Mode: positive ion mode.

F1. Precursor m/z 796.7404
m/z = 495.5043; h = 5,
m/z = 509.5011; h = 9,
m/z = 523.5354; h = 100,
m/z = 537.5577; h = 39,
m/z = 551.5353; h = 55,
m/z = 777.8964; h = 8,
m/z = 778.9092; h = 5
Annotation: Tentative composition C49H98NO6+. A better scan would help confirm this. RT 1659 s.

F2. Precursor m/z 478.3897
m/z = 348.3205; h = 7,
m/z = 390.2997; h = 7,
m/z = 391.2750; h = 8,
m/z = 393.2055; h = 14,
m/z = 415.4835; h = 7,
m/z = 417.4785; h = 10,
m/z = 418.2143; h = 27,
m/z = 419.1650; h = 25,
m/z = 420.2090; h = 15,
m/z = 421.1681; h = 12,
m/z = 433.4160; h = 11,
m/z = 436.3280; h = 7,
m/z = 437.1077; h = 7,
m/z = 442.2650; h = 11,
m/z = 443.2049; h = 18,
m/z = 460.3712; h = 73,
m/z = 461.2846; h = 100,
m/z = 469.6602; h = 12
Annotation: Tentative composition C29H52NO4+. RT 1679 s.

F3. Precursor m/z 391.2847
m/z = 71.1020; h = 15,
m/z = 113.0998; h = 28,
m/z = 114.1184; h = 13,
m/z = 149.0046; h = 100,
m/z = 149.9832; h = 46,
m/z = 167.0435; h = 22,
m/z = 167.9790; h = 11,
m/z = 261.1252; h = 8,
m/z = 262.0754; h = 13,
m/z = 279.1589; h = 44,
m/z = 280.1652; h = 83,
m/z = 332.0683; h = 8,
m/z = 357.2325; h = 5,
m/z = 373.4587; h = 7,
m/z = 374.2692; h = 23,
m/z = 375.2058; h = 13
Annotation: Tentative composition C24H39O4+. Much of the strong signal is not assigned to this ion. RT 1676 s.

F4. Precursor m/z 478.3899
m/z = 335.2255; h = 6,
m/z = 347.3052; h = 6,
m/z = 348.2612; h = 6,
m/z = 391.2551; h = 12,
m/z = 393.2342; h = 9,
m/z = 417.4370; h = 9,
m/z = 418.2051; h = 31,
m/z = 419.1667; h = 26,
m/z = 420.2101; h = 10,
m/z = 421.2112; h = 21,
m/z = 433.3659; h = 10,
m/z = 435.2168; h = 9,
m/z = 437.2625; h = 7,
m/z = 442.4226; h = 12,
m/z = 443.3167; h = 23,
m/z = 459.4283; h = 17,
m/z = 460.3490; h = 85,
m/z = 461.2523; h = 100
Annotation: Tentative composition C29H52NO4+. Much of the strong signal is not assigned to this ion. RT 1624 s.

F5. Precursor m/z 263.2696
m/z = 132.1386; h = 100; ann = C7H18NO+
Annotation: Tentative composition C14H35N2O2+. Estimated probability 0.74. RT 1618 s.

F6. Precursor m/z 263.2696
m/z = 132.1385; h = 100; ann = C7H18NO+
Annotation: Tentative composition C14H35N2O2+. Estimated probability 0.74. RT 1639 s.

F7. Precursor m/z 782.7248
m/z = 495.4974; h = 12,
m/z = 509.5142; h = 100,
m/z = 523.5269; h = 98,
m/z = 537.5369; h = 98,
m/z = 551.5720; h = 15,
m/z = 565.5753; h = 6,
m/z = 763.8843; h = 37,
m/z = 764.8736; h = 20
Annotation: Composition C48H96NO6+; not identified further. A better scan would help confirm this. RT 1647 s.

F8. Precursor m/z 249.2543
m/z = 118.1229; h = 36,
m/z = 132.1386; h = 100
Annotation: Small ions: 132.1386 C7H18NO+, 118.1229 C6H16NO+. RT 1636 s.

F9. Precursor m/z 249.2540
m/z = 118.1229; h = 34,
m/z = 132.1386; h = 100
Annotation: Small ions: 132.1386 C7H18NO+, 118.1229 C6H16NO+. RT 1679 s.

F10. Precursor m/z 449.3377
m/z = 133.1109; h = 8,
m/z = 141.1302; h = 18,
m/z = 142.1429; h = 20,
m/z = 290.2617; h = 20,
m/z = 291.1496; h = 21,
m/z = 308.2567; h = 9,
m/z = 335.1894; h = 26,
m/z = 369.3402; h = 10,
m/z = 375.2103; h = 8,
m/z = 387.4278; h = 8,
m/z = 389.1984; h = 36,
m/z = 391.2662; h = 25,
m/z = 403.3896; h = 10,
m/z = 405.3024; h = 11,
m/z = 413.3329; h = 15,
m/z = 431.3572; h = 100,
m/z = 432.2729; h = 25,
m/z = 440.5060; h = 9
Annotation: Tentative composition C26H45N2O4+. A better scan would help confirm this. RT 1640 s.

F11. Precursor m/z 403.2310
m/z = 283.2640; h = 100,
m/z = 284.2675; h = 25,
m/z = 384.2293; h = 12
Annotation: Tentative formulas, best first: C24H35O3S+ 0.23. RT 1651 s.

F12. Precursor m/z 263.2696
m/z = 132.1387; h = 100; ann = C7H18NO+
Annotation: Tentative composition C14H35N2O2+. Estimated probability 0.74. RT 1662 s.

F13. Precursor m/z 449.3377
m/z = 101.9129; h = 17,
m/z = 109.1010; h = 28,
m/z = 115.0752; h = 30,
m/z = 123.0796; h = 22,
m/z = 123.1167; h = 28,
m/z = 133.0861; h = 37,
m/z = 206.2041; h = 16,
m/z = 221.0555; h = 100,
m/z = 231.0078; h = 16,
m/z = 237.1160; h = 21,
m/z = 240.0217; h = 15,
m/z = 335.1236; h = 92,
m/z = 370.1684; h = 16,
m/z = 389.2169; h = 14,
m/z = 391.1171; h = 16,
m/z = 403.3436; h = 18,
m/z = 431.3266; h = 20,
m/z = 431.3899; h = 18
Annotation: Tentative composition C26H45N2O4+. A better scan would help confirm this. RT 1639 s.

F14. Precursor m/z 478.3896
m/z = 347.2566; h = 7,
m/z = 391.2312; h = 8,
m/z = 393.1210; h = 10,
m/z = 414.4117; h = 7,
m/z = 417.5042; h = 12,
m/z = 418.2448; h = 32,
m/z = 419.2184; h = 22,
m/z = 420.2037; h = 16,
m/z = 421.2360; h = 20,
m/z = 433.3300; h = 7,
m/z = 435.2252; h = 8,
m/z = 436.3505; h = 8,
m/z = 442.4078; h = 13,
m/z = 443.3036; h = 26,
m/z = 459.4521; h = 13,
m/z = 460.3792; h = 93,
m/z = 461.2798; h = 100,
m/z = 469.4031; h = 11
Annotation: Tentative composition C29H52NO4+. RT 1648 s.

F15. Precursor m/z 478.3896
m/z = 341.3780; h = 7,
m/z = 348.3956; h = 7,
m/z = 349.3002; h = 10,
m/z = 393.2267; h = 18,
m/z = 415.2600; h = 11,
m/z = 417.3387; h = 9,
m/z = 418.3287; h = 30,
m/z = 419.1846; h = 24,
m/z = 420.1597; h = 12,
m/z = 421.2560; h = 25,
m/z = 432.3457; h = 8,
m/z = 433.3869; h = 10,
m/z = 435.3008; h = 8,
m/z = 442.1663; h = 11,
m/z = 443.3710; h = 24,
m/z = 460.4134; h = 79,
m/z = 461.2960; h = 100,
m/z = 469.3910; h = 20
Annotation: Tentative composition C29H52NO4+. Much of the strong signal is not assigned to this ion. RT 1691 s.

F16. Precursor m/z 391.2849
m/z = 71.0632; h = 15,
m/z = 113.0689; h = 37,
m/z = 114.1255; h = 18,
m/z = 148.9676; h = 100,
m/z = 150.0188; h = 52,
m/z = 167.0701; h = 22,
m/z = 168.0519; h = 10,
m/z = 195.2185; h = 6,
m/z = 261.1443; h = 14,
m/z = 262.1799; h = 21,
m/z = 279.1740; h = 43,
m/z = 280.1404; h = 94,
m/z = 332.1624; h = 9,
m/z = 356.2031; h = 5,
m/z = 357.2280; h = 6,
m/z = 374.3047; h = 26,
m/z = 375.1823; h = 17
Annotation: Tentative composition C24H39O4+. Much of the strong signal is not assigned to this ion. RT 1634 s.

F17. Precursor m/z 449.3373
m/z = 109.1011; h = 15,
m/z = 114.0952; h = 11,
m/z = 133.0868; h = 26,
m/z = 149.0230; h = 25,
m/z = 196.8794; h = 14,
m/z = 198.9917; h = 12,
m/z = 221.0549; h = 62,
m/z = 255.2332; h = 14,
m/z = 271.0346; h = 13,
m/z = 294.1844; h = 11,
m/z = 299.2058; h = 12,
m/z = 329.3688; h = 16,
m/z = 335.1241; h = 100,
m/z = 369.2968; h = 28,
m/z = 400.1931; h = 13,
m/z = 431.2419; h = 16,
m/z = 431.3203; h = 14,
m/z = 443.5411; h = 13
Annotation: Tentative composition C26H45N2O4+. A better scan would help confirm this. RT 1650 s.

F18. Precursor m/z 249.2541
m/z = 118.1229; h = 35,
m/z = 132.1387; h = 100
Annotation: Small ions: 132.1387 C7H18NO+, 118.1229 C6H16NO+. RT 1689 s.

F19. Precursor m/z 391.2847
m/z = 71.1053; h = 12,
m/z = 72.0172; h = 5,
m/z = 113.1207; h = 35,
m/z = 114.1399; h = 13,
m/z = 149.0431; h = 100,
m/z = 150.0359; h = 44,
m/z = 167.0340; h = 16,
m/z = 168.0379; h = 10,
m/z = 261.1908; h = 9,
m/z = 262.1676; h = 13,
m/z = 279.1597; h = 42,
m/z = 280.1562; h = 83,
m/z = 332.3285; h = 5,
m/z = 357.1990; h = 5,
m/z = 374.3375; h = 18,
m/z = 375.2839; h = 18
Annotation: Tentative composition C24H39O4+. Much of the strong signal is not assigned to this ion. RT 1688 s.

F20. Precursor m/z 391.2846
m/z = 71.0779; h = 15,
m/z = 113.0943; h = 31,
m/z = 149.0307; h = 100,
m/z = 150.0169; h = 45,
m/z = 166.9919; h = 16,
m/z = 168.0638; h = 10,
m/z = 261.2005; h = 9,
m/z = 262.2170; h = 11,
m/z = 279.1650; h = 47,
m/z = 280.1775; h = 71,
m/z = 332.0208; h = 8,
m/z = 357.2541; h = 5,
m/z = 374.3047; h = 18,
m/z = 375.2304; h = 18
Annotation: Tentative composition C24H39O4+. A better scan would help confirm this. Much of the strong signal is not assigned to this ion. RT 1613 s.

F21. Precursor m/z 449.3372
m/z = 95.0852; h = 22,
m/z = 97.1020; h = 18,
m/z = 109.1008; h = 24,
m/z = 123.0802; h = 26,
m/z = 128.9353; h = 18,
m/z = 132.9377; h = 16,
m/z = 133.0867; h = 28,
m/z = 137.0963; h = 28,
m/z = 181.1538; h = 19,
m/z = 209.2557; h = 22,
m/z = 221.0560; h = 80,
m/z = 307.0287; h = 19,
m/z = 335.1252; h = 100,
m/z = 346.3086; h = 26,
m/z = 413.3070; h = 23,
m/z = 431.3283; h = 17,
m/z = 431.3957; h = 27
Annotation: Tentative composition C26H45N2O4+. A better scan would help confirm this. RT 1697 s.

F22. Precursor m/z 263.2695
m/z = 132.1386; h = 100; ann = C7H18NO+
Annotation: Tentative composition C14H35N2O2+. Estimated probability 0.74. RT 1686 s.

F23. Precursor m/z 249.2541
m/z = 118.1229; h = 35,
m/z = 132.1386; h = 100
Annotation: Small ions: 132.1386 C7H18NO+, 118.1229 C6H16NO+. RT 1654 s.

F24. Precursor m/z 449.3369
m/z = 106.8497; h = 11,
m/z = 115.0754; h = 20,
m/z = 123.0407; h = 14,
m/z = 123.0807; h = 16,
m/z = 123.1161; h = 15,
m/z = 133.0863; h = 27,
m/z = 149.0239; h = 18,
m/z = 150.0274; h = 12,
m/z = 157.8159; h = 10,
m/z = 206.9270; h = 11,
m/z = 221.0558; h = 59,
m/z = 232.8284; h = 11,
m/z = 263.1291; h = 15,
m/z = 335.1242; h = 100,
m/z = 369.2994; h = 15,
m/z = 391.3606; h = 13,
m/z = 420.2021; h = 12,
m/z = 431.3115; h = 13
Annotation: Tentative composition C26H45N2O4+. A better scan would help confirm this. RT 1615 s.

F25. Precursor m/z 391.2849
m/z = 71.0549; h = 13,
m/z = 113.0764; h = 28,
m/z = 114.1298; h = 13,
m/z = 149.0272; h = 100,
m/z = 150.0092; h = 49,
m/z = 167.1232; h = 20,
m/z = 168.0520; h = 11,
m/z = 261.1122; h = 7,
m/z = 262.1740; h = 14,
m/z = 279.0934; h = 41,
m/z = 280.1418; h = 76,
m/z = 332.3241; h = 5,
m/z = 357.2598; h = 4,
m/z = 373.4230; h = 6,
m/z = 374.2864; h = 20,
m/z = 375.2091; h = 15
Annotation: Tentative composition C24H39O4+. Much of the strong signal is not assigned to this ion. RT 1623 s.

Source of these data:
MS platform: LTQ Velos ETD
Sample: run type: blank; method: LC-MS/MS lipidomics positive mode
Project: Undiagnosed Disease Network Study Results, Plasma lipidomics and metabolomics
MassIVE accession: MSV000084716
